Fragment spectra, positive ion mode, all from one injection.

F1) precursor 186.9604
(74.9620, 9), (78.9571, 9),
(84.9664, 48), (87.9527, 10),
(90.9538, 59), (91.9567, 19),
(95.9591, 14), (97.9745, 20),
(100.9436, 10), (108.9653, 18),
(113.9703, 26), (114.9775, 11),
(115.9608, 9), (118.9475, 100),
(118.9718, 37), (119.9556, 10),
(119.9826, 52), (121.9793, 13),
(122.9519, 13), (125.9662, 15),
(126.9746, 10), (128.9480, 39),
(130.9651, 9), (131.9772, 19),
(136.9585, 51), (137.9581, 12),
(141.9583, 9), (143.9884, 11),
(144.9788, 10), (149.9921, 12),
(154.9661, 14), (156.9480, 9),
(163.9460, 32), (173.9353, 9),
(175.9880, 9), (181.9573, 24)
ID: Reads as inorganic or metal-containing ion. This scan alone may not settle the call. Retention 0.2 min.

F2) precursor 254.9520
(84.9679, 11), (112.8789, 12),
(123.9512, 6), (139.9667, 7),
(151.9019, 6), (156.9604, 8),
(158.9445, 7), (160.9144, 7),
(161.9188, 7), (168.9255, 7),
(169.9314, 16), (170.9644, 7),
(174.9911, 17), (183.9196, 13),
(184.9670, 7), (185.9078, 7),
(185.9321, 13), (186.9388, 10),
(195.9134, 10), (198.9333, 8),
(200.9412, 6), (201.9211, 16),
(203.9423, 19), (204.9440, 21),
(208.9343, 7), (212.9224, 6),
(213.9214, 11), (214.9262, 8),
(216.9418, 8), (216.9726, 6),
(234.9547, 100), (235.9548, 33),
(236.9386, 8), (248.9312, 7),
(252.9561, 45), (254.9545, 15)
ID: Reads as inorganic or metal-containing ion. This scan alone may not settle the call. Retention 0.2 min.

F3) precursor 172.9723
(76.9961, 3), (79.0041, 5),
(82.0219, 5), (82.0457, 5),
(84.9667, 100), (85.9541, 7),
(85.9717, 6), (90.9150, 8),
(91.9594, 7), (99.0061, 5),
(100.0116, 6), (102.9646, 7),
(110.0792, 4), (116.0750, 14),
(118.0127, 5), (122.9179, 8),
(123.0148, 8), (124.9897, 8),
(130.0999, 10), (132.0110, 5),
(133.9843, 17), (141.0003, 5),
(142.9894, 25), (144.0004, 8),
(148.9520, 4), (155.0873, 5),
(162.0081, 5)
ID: Reads as inorganic or metal-containing ion. This scan alone may not settle the call. Retention 0.2 min.

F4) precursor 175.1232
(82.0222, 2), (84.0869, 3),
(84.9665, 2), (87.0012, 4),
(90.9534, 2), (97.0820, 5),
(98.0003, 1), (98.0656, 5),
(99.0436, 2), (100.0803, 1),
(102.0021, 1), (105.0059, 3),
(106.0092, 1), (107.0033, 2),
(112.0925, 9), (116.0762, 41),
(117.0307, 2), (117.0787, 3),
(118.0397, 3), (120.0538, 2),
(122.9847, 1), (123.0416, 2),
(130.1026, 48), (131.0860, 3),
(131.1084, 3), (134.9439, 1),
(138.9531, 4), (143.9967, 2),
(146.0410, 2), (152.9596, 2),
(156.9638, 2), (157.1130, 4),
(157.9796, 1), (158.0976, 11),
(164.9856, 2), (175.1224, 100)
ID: Losses from the precursor: NH3 to 158.0976, CH3NO to 130.1026. Retention 0.2 min.

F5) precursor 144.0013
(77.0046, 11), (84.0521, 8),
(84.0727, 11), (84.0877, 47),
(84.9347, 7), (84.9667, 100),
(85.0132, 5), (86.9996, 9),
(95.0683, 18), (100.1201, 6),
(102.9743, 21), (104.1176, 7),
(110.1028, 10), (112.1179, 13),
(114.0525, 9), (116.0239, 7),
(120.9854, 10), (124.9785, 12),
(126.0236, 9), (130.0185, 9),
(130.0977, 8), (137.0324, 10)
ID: Reads as inorganic or metal-containing ion. This scan alone may not settle the call. Retention 0.3 min.

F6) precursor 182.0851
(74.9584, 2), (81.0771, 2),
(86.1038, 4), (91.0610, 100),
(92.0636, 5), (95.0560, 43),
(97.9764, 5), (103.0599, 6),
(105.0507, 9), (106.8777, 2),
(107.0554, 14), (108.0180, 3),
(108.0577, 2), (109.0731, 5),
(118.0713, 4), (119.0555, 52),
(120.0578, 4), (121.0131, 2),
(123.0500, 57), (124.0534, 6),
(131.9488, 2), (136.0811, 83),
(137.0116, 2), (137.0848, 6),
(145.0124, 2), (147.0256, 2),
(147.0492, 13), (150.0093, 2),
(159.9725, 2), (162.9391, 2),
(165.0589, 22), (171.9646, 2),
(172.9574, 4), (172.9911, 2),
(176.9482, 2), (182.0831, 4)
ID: Losses from the precursor: NH3 to 165.0589, H2O + NH3 to 147.0492, CH2O2 to 136.0811. Retention 0.3 min.

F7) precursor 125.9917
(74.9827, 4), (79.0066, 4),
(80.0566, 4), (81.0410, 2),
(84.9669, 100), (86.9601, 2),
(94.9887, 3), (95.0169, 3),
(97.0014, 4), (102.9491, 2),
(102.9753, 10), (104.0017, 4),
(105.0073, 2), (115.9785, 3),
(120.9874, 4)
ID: Reads as inorganic or metal-containing ion. Retention 0.4 min.

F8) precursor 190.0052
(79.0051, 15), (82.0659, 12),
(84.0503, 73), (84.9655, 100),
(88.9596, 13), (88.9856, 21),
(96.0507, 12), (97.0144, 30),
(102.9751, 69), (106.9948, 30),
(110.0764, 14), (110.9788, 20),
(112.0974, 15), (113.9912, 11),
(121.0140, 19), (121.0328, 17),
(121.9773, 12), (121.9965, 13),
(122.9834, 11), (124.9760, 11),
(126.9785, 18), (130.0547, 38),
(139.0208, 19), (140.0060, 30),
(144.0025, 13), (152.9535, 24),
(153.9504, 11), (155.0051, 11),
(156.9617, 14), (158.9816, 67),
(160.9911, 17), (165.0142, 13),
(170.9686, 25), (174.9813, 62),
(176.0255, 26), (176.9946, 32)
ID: Not annotated. Retention 0.5 min.

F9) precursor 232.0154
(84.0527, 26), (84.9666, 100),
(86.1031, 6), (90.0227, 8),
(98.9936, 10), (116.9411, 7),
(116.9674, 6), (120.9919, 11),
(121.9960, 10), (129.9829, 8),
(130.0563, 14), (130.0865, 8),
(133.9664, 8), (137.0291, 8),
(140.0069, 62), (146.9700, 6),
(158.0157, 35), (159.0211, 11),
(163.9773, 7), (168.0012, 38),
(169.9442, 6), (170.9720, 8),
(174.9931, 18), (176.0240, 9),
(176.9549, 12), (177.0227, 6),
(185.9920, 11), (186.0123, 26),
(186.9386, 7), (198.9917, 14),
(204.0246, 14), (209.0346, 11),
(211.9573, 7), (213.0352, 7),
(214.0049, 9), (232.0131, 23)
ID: Losses from the precursor: CH2O2 + H2O to 168.0012, C2H2O3 to 158.0157. Retention 0.5 min.

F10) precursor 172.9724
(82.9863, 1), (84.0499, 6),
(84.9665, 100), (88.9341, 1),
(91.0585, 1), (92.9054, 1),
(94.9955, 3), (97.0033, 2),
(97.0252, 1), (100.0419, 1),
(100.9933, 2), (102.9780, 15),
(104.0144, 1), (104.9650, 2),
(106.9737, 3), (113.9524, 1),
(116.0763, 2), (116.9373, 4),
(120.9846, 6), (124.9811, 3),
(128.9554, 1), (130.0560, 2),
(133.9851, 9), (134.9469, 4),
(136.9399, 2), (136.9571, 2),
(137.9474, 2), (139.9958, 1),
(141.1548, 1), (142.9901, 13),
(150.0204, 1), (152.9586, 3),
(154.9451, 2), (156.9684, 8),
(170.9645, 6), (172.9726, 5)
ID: Reads as inorganic or metal-containing ion. Retention 0.7 min.

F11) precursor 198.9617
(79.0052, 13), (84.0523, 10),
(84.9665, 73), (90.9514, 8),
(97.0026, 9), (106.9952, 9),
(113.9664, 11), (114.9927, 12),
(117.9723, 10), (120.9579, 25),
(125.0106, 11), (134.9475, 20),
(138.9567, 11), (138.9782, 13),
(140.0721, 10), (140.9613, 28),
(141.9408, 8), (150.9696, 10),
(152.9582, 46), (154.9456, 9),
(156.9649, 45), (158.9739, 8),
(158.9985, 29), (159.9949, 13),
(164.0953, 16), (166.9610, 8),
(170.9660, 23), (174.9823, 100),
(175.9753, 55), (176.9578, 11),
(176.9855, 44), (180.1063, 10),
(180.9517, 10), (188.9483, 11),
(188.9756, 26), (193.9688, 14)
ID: Losses from the precursor: H2O to 180.9517, CO to 170.9660. Retention 0.7 min.

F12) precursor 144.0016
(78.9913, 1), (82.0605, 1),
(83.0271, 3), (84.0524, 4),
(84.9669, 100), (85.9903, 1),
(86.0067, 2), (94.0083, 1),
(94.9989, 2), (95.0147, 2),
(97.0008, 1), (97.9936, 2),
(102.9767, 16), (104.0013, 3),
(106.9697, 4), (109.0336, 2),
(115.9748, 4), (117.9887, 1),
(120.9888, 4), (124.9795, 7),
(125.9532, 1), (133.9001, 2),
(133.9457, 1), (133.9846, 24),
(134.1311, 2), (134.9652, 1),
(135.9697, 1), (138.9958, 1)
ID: Reads as inorganic or metal-containing ion. Retention 0.7 min.

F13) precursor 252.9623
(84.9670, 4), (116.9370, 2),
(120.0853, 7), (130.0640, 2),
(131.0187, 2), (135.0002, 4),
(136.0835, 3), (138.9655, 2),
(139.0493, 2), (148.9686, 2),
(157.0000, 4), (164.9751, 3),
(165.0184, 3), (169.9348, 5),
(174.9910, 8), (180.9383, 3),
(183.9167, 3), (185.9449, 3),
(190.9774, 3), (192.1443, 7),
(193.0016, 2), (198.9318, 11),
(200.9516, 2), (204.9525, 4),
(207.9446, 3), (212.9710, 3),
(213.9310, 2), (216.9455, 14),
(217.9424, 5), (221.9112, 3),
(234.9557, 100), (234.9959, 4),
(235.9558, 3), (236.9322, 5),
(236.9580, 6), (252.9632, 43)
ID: Reads as inorganic or metal-containing ion. Retention 0.8 min.

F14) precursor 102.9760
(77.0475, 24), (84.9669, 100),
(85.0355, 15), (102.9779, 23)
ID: Reads as inorganic or metal-containing ion. This scan alone may not settle the call. Retention 0.8 min.

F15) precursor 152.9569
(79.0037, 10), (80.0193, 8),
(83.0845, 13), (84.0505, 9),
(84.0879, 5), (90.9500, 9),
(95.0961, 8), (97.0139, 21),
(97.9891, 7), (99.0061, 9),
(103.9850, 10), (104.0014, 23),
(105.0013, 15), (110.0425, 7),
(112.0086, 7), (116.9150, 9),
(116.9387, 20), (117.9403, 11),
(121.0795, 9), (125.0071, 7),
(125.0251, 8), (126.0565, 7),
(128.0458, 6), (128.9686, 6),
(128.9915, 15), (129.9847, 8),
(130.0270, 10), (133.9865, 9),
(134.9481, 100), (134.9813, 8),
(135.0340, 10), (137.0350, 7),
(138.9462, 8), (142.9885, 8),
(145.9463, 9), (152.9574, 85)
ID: No annotation. Retention 0.8 min.

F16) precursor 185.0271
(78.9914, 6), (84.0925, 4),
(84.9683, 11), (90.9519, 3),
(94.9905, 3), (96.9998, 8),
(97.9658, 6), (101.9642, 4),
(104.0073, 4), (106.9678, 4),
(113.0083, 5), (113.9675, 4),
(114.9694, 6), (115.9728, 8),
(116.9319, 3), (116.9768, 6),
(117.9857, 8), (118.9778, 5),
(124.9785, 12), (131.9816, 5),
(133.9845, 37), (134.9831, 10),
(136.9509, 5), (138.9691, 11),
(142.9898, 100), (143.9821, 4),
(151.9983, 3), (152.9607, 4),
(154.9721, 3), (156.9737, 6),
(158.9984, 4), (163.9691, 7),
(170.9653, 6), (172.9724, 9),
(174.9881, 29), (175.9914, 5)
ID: Reads as inorganic or metal-containing ion. Retention 0.8 min.

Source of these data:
Organism or sample type: Mus musculus
MS platform: impact
Study design: Mouse ears were infected intradermally with Leishmania major or left uninfected, and tissue from the lesion center and the surrounding edge was collected 8 weeks later. The study asks how infection changes host tissue metabolite profiles, mainly glycerophosphocholines.
Preparation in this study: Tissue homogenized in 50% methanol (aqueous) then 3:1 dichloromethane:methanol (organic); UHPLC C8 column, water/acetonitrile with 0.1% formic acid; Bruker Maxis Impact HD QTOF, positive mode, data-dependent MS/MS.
Treatment: uninfected control
Material: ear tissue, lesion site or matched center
Time: 8 weeks post-infection
Extract: organic (dichloromethane:methanol 3:1)
Title: Leishmania major ear infection Apr 2017
Accession: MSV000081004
